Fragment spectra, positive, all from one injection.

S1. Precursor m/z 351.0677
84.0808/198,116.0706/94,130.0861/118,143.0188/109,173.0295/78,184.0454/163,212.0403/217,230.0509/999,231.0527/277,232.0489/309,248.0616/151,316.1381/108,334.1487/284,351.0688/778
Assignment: Low-mass fragments fit 116.0706 C5H10NO2+, 84.0808 C5H10N+. Commonly read as 84.0808 (lysine or pipecolate immonium), though other structures fit. No formula scored well. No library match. Retention 0.3 min.

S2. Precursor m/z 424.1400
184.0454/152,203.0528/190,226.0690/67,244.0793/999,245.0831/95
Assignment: Tentative composition C14H27NNaO12+. Another ion of the same compound would help confirm this. Retention 0.3 min.
Peaks: 184.0454 C4H10NO7+; 203.0528 C6H12NaO6+; 226.0690 C8H13NNaO5+; 244.0793 C8H15NNaO6+

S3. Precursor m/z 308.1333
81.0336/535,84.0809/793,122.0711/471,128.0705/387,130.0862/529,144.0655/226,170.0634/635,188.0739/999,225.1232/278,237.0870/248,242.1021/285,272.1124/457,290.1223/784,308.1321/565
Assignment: Ion C12H22NO8+, likely [M+H]+ of C12H21NO8; structure open. Likely class: Carboxylic acids and derivatives. A better scan would help confirm this. Retention 0.3 min.
Candidates for C12H21NO8 [M+H]+, with the chance of each: 11% CC(C)CC(NC(=O)C1OC(O)C(O)C(O)C1O)C(=O)O (in silico); 89% not listed
Peaks: 81.0336 C5H5O+; 84.0809 C5H10N+; 128.0705 C6H10NO2+; 130.0862 C6H12NO2+; 144.0655 C6H10NO3+; 242.1021 C11H16NO5+ loss of CH6O3; 272.1124 C12H18NO6+ loss of 2 H2O; 290.1223 C12H20NO7+ loss of H2O; 308.1321 C12H22NO8+ precursor

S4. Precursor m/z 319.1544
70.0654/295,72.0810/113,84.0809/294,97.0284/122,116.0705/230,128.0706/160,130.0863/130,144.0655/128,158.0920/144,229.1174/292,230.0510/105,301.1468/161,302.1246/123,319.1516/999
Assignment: Ranked ion formulas (unconfirmed): C11H23N6O3S+ (score 0.80, explains 82%). If right, neutral C11H22N6O3S, [M+H]+. Under C11H23N6O3S+: main product ions: 158.0920 C6H12N3O2+, 144.0655 C6H10NO3+, 130.0863 C6H12NO2+, 128.0706 C6H10NO2+, 116.0705 C5H10NO2+, 97.0284 C5H5O2+, 84.0809 C5H10N+, 72.0810 C4H10N+, 70.0654 C4H8N+. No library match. Retention 0.3 min.

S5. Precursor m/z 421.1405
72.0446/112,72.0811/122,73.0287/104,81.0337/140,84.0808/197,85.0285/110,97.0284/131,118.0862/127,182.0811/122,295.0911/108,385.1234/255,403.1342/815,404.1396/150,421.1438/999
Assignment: Low-mass fragments fit 118.0862 C5H12NO2+, 97.0284 C5H5O2+, 85.0285 C4H5O2+, 84.0808 C5H10N+, 81.0337 C5H5O+, 73.0287 C3H5O2+, 72.0811 C4H10N+, 72.0446 C3H6NO+. Commonly read as 84.0808 (lysine or pipecolate immonium), though other structures fit. No formula scored well. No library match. Retention 0.3 min.

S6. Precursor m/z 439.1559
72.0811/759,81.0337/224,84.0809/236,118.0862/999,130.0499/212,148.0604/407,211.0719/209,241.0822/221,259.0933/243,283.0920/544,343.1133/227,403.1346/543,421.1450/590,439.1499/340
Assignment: Tentative composition C16H27N2O12+. Retention 0.3 min.
Peaks: 72.0811 C4H10N+; 81.0337 C5H5O+; 84.0809 C5H10N+; 118.0862 C5H12NO2+; 130.0499 C5H8NO3+; 148.0604 C5H10NO4+; 211.0719 C9H11N2O4+; 241.0822 C10H13N2O5+; 259.0933 C10H15N2O6+; 343.1133 C14H19N2O8+ loss of C2H8O4; 403.1346 C16H23N2O10+ loss of 2 H2O; 421.1450 C16H25N2O11+ loss of H2O

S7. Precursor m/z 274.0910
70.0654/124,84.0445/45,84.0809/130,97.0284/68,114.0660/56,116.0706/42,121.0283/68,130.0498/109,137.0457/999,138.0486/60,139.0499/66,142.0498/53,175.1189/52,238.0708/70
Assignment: Tentative composition C9H17NNaO7+. Another ion of the same compound would help confirm this. Retention 0.3 min.

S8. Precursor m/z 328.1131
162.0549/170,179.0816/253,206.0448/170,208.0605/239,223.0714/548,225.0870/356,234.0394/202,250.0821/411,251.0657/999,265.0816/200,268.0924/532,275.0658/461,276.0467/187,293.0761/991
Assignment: Reads as metal adduct ion. Retention 0.3 min.

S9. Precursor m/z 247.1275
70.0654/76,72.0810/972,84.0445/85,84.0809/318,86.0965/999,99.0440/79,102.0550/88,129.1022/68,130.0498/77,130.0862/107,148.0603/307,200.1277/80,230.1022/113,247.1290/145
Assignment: Ion C10H19N2O5+, likely [M+H]+ of C10H18N2O5; structure open. Likely class: Carboxylic acids and derivatives. Retention 0.4 min.
Candidates for C10H18N2O5 [M+H]+, with the chance of each: 13% Ile-Asp, CCC(C)C(N)C(=O)NC(CC(=O)O)C(=O)O; 11% Leu-Asp, CC(C)CC(N)C(=O)NC(CC(=O)O)C(=O)O; 7% Asp-Ile, CCC(C)C(NC(=O)C(N)CC(=O)O)C(=O)O; 69% not listed
Peaks: 70.0654 C4H8N+; 72.0810 C4H10N+; 84.0445 C4H6NO+; 84.0809 C5H10N+; 86.0965 C5H12N+; 99.0440 C5H7O2+; 102.0550 C4H8NO2+; 129.1022 C6H13N2O+; 130.0498 C5H8NO3+; 130.0862 C6H12NO2+; 148.0603 C5H10NO4+ loss of C5H9NO; 230.1022 C10H16NO5+ loss of NH3; 247.1290 C10H19N2O5+ precursor

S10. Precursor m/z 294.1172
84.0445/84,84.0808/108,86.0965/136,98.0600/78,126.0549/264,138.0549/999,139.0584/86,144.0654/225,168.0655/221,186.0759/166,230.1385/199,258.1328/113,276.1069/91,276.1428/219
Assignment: [M+H]+ of C11H19NO8; best candidate, uncertain: N-Acetylmuramic Acid, CC(=O)NC1C(O)OC(CO)C(O)C1OC(C)C(=O)O. Likely class: Organooxygen compounds. Retention 0.4 min.
Candidates for C11H19NO8 [M+H]+, with the chance of each: 68% N-Acetylmuramic Acid, CC(=O)NC1C(O)OC(CO)C(O)C1OC(C)C(=O)O; 32% not listed
Peaks: 84.0445 C4H6NO+; 84.0808 C5H10N+; 86.0965 C5H12N+; 98.0600 C5H8NO+; 126.0549 C6H8NO2+; 138.0549 C7H8NO2+; 144.0654 C6H10NO3+; 168.0655 C8H10NO3+; 186.0759 C8H12NO4+; 276.1069 C11H18NO7+ loss of H2O

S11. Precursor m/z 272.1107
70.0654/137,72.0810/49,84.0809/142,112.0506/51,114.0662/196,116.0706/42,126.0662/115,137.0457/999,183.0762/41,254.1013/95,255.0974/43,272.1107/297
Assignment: Tentative composition C10H19NNaO6+. Another ion of the same compound would help confirm this. Retention 0.4 min.

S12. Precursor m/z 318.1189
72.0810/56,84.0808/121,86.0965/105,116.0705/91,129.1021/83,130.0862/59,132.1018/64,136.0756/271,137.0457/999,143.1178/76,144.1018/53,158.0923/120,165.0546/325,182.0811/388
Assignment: Low-mass fragments fit 158.0923 C6H12N3O2+, 130.0862 C6H12NO2+, 116.0705 C5H10NO2+, 86.0965 C5H12N+, 84.0808 C5H10N+, 72.0810 C4H10N+. Ranked ion formulas (unconfirmed): C14H24NO3S2+ (score 0.21, explains 81%); C14H16N5O4+ (score 0.18, explains 91%). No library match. Retention 0.4 min.

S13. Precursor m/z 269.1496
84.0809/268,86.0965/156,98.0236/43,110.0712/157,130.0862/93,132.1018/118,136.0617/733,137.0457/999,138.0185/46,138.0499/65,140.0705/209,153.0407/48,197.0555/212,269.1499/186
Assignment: Low-mass fragments fit 136.0617 C5H6N5+, 132.1018 C6H14NO2+, 130.0862 C6H12NO2+, 110.0712 C5H8N3+, 86.0965 C5H12N+, 84.0809 C5H10N+. Commonly read as 136.0617 (protonated adenine), 110.0712 (histidine immonium), 86.0965 (leucine or isoleucine immonium), though other structures fit. No formula scored well. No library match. Retention 0.4 min.

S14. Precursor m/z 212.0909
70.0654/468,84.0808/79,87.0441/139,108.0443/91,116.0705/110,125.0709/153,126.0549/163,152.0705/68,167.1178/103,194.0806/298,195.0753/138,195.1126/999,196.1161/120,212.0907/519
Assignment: Composition C10H14NO4+; not identified further. Retention 0.4 min.

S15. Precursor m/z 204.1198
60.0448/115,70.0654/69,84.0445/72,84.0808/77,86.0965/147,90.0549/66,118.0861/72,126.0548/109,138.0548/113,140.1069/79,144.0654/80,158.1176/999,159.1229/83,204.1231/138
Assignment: Low-mass fragments fit 144.0654 C6H10NO3+. No formula scored well. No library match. Retention 0.4 min.

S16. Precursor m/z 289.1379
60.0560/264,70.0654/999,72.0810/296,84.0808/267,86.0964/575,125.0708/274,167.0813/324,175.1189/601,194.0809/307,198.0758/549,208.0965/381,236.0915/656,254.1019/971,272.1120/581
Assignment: Ion C12H21N2O6+, likely [M+H]+ of C12H20N2O6; structure open. Retention 0.4 min.
Peaks: 70.0654 C4H8N+; 72.0810 C4H10N+; 84.0808 C5H10N+; 86.0964 C5H12N+; 125.0708 C6H9N2O+; 167.0813 C8H11N2O2+; 194.0809 C10H12NO3+ loss of C2H9NO3; 198.0758 C9H12NO4+ loss of C3H9NO2; 208.0965 C11H14NO3+ loss of CH7NO3; 236.0915 C12H14NO4+ loss of 2 H2O + NH3; 254.1019 C12H16NO5+ loss of H2O + NH3; 272.1120 C12H18NO6+ loss of NH3

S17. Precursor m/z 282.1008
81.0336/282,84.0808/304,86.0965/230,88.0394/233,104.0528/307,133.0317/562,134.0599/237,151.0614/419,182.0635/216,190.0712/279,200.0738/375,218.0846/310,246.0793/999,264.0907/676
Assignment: Neutral losses: H2O to 264.0907, 2 H2O to 246.0793, CH2O2 + H2O to 218.0846. Low-mass fragments fit 151.0614 C6H7N4O+, 88.0394 C3H6NO2+, 86.0965 C5H12N+, 84.0808 C5H10N+, 81.0336 C5H5O+. Commonly read as 86.0965 (leucine or isoleucine immonium), 84.0808 (lysine or pipecolate immonium), though other structures fit. Ranked ion formulas (unconfirmed): C10H20NO6S+ (score 0.46, explains 90%). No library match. Retention 0.4 min.

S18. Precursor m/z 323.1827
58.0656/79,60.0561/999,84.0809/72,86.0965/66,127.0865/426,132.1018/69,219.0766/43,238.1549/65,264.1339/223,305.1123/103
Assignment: Tentative composition C14H23N6O3+. Retention 0.4 min.
Peaks: 58.0656 C3H8N+; 84.0809 C5H10N+; 86.0965 C5H12N+; 127.0865 C6H11N2O+; 132.1018 C6H14NO2+; 219.0766 C11H11N2O3+; 238.1549 C12H20N3O2+ loss of C2H3N3O; 264.1339 C13H18N3O3+ loss of CH5N3

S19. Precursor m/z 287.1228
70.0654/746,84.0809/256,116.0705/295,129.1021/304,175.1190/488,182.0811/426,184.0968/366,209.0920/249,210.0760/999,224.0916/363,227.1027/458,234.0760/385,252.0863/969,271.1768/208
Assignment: Tentative composition C12H19N2O6+. Retention 0.4 min.
Peaks: 70.0654 C4H8N+; 84.0809 C5H10N+; 116.0705 C5H10NO2+; 129.1021 C6H13N2O+; 182.0811 C9H12NO3+; 184.0968 C9H14NO3+; 209.0920 C10H13N2O3+ loss of C2H6O3; 210.0760 C10H12NO4+ loss of C2H7NO2; 224.0916 C11H14NO4+ loss of CH5NO2; 227.1027 C10H15N2O4+ loss of C2H4O2; 234.0760 C12H12NO4+ loss of 2 H2O + NH3; 252.0863 C12H14NO5+ loss of H2O + NH3

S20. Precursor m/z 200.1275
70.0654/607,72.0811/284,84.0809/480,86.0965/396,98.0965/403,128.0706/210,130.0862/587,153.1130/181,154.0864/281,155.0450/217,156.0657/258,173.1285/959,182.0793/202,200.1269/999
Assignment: Composition C10H18NO3+; not identified further. Retention 0.4 min.
Peaks: 70.0654 C4H8N+; 72.0811 C4H10N+; 84.0809 C5H10N+; 86.0965 C5H12N+; 98.0965 C6H12N+; 128.0706 C6H10NO2+ loss of C4H8O; 130.0862 C6H12NO2+ loss of C4H6O; 154.0864 C8H12NO2+ loss of C2H6O; 156.0657 C7H10NO3+ loss of C3H8; 200.1269 C10H18NO3+ precursor

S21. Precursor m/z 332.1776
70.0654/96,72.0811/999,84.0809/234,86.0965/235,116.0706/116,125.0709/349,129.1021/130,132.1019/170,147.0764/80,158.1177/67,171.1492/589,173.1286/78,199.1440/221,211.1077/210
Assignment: Low-mass fragments fit 173.1286 C8H17N2O2+, 158.1177 C8H16NO2+, 147.0764 C5H11N2O3+, 132.1019 C6H14NO2+, 125.0709 C6H9N2O+, 116.0706 C5H10NO2+, 86.0965 C5H12N+, 84.0809 C5H10N+, 72.0811 C4H10N+, 70.0654 C4H8N+. Commonly read as 86.0965 (leucine or isoleucine immonium), 84.0809 (lysine or pipecolate immonium), though other structures fit. No formula scored well. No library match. Retention 0.4 min.

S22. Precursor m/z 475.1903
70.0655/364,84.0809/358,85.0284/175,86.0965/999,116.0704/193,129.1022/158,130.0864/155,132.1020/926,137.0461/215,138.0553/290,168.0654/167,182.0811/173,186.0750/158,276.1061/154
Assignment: Ion C19H28N6NaO7+, likely [M+Na]+ of C19H28N6O7; structure open. Another ion of the same compound would help confirm this. Retention 0.4 min.
Peaks: 70.0655 C4H8N+; 84.0809 C5H10N+; 85.0284 C4H5O2+; 86.0965 C5H12N+; 116.0704 C5H10NO2+; 129.1022 C6H13N2O+; 130.0864 C6H12NO2+; 132.1020 C6H14NO2+; 137.0461 C5H5N4O+; 138.0553 C7H8NO2+; 168.0654 C8H10NO3+; 182.0811 C9H12NO3+; 186.0750 C7H9N5Na+

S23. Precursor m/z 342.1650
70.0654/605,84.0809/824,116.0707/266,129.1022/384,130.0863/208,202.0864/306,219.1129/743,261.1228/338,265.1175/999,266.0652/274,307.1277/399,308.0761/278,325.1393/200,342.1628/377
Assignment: Reads as metal adduct ion. Retention 0.4 min.

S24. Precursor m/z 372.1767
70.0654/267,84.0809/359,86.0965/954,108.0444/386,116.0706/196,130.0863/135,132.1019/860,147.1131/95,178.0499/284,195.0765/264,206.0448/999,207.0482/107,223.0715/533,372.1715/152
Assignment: Low-mass fragments fit 147.1131 C6H15N2O2+, 132.1019 C6H14NO2+, 130.0863 C6H12NO2+, 116.0706 C5H10NO2+, 108.0444 C6H6NO+, 86.0965 C5H12N+, 84.0809 C5H10N+, 70.0654 C4H8N+. Commonly read as 86.0965 (leucine or isoleucine immonium), 84.0809 (lysine or pipecolate immonium), 70.0654 (proline immonium), though other structures fit. Ranked ion formulas (unconfirmed): C16H26N3O7+ (score 0.29, explains 85%). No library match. Retention 0.4 min.

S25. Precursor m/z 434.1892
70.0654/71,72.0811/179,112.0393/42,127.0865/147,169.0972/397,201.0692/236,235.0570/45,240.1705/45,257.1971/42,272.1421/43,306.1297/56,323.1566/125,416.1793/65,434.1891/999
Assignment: Ion C17H32N5O4S2+, likely [M+H]+ of C17H31N5O4S2; structure open. Likely class: Carboxylic acids and derivatives. Retention 0.4 min.
Peaks: 70.0654 C4H8N+; 72.0811 C4H10N+; 112.0393 C5H6NO2+; 127.0865 C6H11N2O+; 169.0972 C8H13N2O2+; 240.1705 C12H22N3O2+; 257.1971 C12H25N4O2+; 272.1421 C12H22N3O2S+; 306.1297 C12H24N3O2S2+; 323.1566 C12H27N4O2S2+; 416.1793 C17H30N5O3S2+ loss of H2O; 434.1891 C17H32N5O4S2+ precursor

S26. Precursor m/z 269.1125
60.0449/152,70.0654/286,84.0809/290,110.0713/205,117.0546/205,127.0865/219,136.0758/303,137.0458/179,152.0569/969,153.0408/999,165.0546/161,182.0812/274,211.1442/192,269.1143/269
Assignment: Composition C12H17N2O5+; not identified further. Likely class: Carboxylic acids and derivatives. Retention 0.5 min.
Peaks: 60.0449 C2H6NO+; 70.0654 C4H8N+; 84.0809 C5H10N+; 117.0546 C5H9O3+; 127.0865 C6H11N2O+; 136.0758 C8H10NO+; 165.0546 C9H9O3+; 182.0812 C9H12NO3+ loss of C3H5NO2; 269.1143 C12H17N2O5+ precursor

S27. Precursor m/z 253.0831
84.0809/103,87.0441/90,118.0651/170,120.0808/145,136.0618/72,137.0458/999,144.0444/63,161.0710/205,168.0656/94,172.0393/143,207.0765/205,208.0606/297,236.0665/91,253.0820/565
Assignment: Ion C11H13N2O5+, likely [M+H]+ of C11H12N2O5; structure open. A better scan would help confirm this. Retention 0.5 min.
Peaks: 84.0809 C5H10N+; 87.0441 C4H7O2+; 118.0651 C8H8N+; 120.0808 C8H10N+; 144.0444 C9H6NO+; 161.0710 C9H9N2O+ loss of C2H4O4; 168.0656 C8H10NO3+ loss of C3H3NO2; 172.0393 C10H6NO2+ loss of CH7NO3; 207.0765 C10H11N2O3+ loss of CH2O2; 208.0606 C10H10NO4+ loss of CH3NO; 253.0820 C11H13N2O5+ precursor

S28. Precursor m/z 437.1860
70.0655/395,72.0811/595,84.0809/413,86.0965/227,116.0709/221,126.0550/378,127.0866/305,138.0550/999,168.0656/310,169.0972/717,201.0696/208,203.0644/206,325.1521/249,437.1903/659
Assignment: Low-mass fragments fit 169.0972 C8H13N2O2+, 168.0656 C8H10NO3+, 138.0550 C7H8NO2+, 127.0866 C6H11N2O+, 126.0550 C6H8NO2+, 116.0709 C5H10NO2+, 86.0965 C5H12N+, 84.0809 C5H10N+, 72.0811 C4H10N+, 70.0655 C4H8N+. Commonly read as 86.0965 (leucine or isoleucine immonium), 84.0809 (lysine or pipecolate immonium), 70.0655 (proline immonium), though other structures fit. Ranked ion formulas (unconfirmed): C18H34N2O6PS+ (score 0.08, explains 90%). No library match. Retention 0.5 min.

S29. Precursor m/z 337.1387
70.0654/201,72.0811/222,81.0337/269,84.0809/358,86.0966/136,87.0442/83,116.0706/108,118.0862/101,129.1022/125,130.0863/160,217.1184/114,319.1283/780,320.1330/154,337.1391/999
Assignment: Tentative composition C16H21N2O6+. Retention 0.5 min.
Peaks: 70.0654 C4H8N+; 72.0811 C4H10N+; 81.0337 C5H5O+; 84.0809 C5H10N+; 86.0966 C5H12N+; 87.0442 C4H7O2+; 116.0706 C5H10NO2+; 118.0862 C5H12NO2+; 129.1022 C6H13N2O+; 130.0863 C6H12NO2+; 217.1184 C9H17N2O4+; 319.1283 C16H19N2O5+ loss of H2O; 337.1391 C16H21N2O6+ precursor

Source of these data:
Source: Mus musculus
Acquired on: Q Exactive
Study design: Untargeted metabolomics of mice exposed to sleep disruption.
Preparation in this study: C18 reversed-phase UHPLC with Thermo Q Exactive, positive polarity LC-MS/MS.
Strain: C57BL/6N
Treatment: sleep disruption (group not specified)
Method: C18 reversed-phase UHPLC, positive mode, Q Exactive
Project: ONR MouseStudy
